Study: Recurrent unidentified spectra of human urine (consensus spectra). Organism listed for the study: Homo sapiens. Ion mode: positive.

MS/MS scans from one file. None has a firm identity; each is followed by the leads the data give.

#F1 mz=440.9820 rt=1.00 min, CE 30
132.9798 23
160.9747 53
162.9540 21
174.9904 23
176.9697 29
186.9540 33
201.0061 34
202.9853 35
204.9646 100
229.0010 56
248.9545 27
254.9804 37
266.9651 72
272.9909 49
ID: Likely inorganic or metal-containing ion. Estimated probability 0.80.

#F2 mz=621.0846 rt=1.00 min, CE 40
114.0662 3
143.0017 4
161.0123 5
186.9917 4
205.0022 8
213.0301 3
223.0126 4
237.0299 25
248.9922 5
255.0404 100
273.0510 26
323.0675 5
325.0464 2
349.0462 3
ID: Formula candidates: C33H16F3N4O4S+, score 0.08.

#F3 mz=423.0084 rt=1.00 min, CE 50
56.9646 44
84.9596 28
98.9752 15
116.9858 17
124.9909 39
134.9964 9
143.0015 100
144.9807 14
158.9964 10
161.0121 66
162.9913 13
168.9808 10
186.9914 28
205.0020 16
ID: Likely metal adduct ion. Estimated probability 0.62.

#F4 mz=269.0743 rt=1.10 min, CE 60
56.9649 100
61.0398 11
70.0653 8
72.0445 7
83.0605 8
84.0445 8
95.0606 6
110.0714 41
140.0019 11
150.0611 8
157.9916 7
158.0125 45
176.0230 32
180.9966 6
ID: Fragments with one fitting formula: 110.0714 C5H8N3+, 95.0606 C5H7N2+, 84.0445 C4H6NO+, 83.0605 C4H7N2+, 72.0445 C3H6NO+, 70.0653 C4H8N+. Possible markers: 110.0714 (histidine immonium).

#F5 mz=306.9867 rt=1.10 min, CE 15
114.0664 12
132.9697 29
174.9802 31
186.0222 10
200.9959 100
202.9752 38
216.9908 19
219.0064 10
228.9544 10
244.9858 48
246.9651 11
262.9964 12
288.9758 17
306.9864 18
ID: Ion formula probably C7H10ClN2NaO6P+. Estimated probability 0.52.
Peak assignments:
306.9864 = C7H10ClN2NaO6P+ (precursor)
288.9758 = C7H8ClN2NaO5P+ loss of H2O
262.9964 = C6H10ClN2NaO4P+ loss of CO2
246.9651 = C5H6ClN2NaO4P+ loss of C2H4O2
244.9858 = C6H8ClN2NaO3P+ loss of CH2O3
228.9544 = C5H4ClN2NaO3P+ loss of C2H6O3

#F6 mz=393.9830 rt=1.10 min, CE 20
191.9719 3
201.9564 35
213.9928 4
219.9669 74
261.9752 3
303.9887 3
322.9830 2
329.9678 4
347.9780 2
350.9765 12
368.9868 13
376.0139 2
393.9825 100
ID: Likely inorganic or metal-containing ion. This scan alone may not settle the call. Estimated probability 0.78.

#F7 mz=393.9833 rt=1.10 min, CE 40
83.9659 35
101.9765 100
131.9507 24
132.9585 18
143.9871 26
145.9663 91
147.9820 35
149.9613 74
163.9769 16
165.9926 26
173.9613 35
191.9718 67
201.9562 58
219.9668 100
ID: Likely inorganic or metal-containing ion. Estimated probability 0.80.

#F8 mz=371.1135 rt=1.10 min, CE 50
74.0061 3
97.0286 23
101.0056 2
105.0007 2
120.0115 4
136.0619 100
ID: [M+H]+ of C13H18N6O5S, probably s-adenosyl-l-cysteine, Nc1ncnc2c1ncn2C1OC(CSCC(N)C(=O)O)C(O)C1O. Likely class: 5'-deoxyribonucleosides. Estimated probability 0.70.
Peak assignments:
136.0619 = C5H6N5+ protonated adenine
97.0286 = C5H5O2+
Structure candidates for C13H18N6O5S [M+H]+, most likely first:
s-adenosyl-l-cysteine, Nc1ncnc2c1ncn2C1OC(CSCC(N)C(=O)O)C(O)C1O (0.70)
other (0.30)

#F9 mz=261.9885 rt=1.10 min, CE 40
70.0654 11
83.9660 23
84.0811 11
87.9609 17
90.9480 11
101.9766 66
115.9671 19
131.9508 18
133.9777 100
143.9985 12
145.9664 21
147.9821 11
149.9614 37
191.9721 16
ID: Likely inorganic or metal-containing ion. Estimated probability 0.80.

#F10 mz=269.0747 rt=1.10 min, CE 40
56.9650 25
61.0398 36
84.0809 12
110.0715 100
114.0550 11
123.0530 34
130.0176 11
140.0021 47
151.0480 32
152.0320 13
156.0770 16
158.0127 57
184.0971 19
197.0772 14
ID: Fragments with one fitting formula: 114.0550 C5H8NO2+, 110.0715 C5H8N3+, 84.0809 C5H10N+. Possible markers: 110.0715 (histidine immonium).

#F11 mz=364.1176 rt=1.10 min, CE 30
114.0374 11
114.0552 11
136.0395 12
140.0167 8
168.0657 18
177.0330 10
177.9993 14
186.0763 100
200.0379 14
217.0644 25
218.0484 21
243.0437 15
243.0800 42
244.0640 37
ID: C13H22N3O7S+; most likely C13H21N3O7S as [M+H]+. No structure assigned. Likely class: Carboxylic acids and derivatives. Estimated probability 0.89.
Peak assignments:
244.0640 = C10H14NO4S+ loss of C3H8N2O3
243.0800 = C10H15N2O3S+ loss of C3H7NO4
243.0437 = C9H11N2O4S+ loss of C4H11NO3
218.0484 = C8H12NO4S+ loss of C5H10N2O3
217.0644 = C8H13N2O3S+ loss of C5H9NO4
200.0379 = C8H10NO3S+ loss of C5H12N2O4
186.0763 = C8H12NO4+ loss of C5H10N2O3S
177.9993 = C4H4NO7+ loss of C9H18N2S
168.0657 = C8H10NO3+ loss of C5H12N2O4S
140.0167 = C6H6NOS+
136.0395 = C7H6NO2+
114.0552 = C5H8NO2+
114.0374 = C5H8NS+

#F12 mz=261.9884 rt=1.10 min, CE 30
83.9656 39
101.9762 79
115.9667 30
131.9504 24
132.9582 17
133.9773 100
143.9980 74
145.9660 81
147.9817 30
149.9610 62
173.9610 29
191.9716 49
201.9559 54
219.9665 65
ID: Likely inorganic or metal-containing ion. Estimated probability 0.80.

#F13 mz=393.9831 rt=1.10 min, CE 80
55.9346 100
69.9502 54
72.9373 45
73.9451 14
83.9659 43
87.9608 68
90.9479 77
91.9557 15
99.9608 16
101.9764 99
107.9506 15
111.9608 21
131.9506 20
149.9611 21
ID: Likely inorganic or metal-containing ion. Estimated probability 0.80.

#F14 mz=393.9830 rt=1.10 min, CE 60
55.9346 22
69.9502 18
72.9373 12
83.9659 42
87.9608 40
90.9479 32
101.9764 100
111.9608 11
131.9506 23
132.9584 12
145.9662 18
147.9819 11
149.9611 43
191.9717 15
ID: Likely inorganic or metal-containing ion. Estimated probability 0.80.

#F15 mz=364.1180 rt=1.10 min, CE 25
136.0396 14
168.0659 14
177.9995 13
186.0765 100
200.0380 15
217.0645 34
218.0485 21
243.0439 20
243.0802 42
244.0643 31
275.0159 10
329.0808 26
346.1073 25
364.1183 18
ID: C13H22N3O7S+; most likely C13H21N3O7S as [M+H]+. No structure assigned. Estimated probability 0.90.
Peak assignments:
364.1183 = C13H22N3O7S+ (precursor)
346.1073 = C13H20N3O6S+ loss of H2O
329.0808 = C13H17N2O6S+ loss of H2O + NH3
244.0643 = C10H14NO4S+ loss of C3H8N2O3
243.0802 = C10H15N2O3S+ loss of C3H7NO4
243.0439 = C9H11N2O4S+ loss of C4H11NO3
218.0485 = C8H12NO4S+ loss of C5H10N2O3
217.0645 = C8H13N2O3S+ loss of C5H9NO4
200.0380 = C8H10NO3S+ loss of C5H12N2O4
186.0765 = C8H12NO4+ loss of C5H10N2O3S
177.9995 = C4H4NO7+ loss of C9H18N2S
168.0659 = C8H10NO3+ loss of C5H12N2O4S
136.0396 = C7H6NO2+

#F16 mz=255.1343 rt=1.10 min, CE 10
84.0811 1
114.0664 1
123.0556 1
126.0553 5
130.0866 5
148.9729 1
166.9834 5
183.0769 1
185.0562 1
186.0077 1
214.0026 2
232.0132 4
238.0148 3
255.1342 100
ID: C12H19N2O4+; most likely C12H18N2O4 as [M+H]+. No structure assigned.

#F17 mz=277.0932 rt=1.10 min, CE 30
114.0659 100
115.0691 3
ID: Ion formula probably C12H13N4O4+. Estimated probability 0.66.
Peak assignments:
114.0659 = C4H8N3O+ loss of C8H5NO3

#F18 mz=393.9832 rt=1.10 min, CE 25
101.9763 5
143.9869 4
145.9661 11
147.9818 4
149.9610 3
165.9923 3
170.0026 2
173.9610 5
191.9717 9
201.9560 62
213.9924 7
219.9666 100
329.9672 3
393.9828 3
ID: Likely inorganic or metal-containing ion. Estimated probability 0.80.

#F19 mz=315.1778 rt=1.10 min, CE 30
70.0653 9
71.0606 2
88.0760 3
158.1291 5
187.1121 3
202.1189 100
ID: Fragments with one fitting formula: 158.1291 C7H16N3O+, 70.0653 C4H8N+. Formula candidates: C12H23N6O4+, score 0.48.

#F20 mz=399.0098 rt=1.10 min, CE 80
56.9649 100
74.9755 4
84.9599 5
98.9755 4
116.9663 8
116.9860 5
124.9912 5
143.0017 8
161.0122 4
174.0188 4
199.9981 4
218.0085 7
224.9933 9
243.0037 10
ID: Reads as calcium adduct ion (CaC17H13NO6S+). Estimated probability 0.60.

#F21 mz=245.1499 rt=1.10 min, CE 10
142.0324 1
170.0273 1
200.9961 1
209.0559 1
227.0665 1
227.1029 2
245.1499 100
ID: Composition C11H21N2O4+; not identified further. This scan alone may not settle the call.

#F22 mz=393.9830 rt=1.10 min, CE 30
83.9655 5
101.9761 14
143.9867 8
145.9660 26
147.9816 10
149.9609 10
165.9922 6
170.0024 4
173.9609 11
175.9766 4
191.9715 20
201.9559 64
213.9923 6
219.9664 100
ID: Likely inorganic or metal-containing ion. Estimated probability 0.80.

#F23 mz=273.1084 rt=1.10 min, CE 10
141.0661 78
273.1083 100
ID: C11H17N2O6+; most likely C11H16N2O6 as [M+H]+. No structure assigned. Estimated probability 0.89.
Peak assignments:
273.1083 = C11H17N2O6+ (precursor)
141.0661 = C6H9N2O2+ loss of C5H8O4
Structure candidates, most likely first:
CCc1cn(C2OC(CO)C(O)C2O)c(=O)[nH]c1=O as [M+H]+ (0.09)
Cc1cn(C2OC(CO)C(O)C2O)c(=O)n(C)c1=O as [M+H]+ (0.05)
ribosylnicotinic acid, O=C([O-])c1ccc[n+](C2OC(CO)C(O)C2O)c1 as [M+NH4]+ (0.04)
other (0.82)

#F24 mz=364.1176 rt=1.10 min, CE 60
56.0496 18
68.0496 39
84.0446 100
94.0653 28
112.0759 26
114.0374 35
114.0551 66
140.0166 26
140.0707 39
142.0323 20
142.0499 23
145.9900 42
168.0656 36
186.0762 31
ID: C13H22N3O7S+; most likely C13H21N3O7S as [M+H]+. No structure assigned. This scan alone may not settle the call. Estimated probability 0.86.
Peak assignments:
186.0762 = C8H12NO4+ loss of C5H10N2O3S
168.0656 = C8H10NO3+ loss of C5H12N2O4S
145.9900 = C4H4NO3S+
142.0499 = C6H8NO3+
142.0323 = C6H8NOS+
140.0707 = C7H10NO2+
140.0166 = C6H6NOS+
114.0551 = C5H8NO2+
114.0374 = C5H8NS+
112.0759 = C6H10NO+
94.0653 = C6H8N+
84.0446 = C4H6NO+
68.0496 = C4H6N+
56.0496 = C3H6N+

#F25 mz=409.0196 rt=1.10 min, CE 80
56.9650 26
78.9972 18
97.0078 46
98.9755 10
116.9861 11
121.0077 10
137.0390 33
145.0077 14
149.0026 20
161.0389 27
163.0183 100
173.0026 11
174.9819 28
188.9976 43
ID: Likely metal adduct ion. This scan alone may not settle the call. Estimated probability 0.74.

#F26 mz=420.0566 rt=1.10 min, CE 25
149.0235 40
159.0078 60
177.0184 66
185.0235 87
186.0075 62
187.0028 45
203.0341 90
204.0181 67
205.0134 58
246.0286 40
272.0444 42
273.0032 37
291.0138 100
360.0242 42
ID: Likely metal adduct ion. Estimated probability 0.62.

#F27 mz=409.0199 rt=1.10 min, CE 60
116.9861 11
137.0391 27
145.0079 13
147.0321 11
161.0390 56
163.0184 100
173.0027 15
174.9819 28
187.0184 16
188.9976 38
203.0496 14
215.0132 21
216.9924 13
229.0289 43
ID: Likely metal adduct ion. This scan alone may not settle the call. Estimated probability 0.74.

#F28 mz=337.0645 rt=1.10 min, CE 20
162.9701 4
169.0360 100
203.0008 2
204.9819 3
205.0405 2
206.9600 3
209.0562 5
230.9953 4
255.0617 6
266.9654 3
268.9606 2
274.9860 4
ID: Composition C10H9N8O6+; not identified further. This scan alone may not settle the call. Estimated probability 0.94.
Peak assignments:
169.0360 = C5H5N4O3+ loss of C5H4N4O3

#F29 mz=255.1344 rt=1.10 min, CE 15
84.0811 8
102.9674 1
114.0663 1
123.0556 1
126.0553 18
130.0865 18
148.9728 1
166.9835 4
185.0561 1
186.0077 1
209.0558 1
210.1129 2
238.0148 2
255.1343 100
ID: C12H19N2O4+; most likely C12H18N2O4 as [M+H]+. No structure assigned. Estimated probability 0.74.
Peak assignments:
255.1343 = C12H19N2O4+ (precursor)
210.1129 = C11H16NO3+ loss of CH3NO
185.0561 = C7H9N2O4+ loss of C5H10
130.0865 = C6H12NO2+ loss of C6H7NO2
126.0553 = C6H8NO2+ loss of C6H11NO2
123.0556 = C6H7N2O+ loss of C6H12O3
84.0811 = C5H10N+ loss of C7H9NO4
Structure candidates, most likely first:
Pyridosine, Cc1cc(=O)c(O)cn1CCCCC(N)C(=O)O as [M+H]+ (0.18)
NC(CCCC[n+]1cc(O)cc(CO)c1)C(=O)O as [M]+ (0.06)
Cc1c(O)c(=O)ccn1CCCCC(N)C(=O)O as [M+H]+ (0.05)
other (0.71)
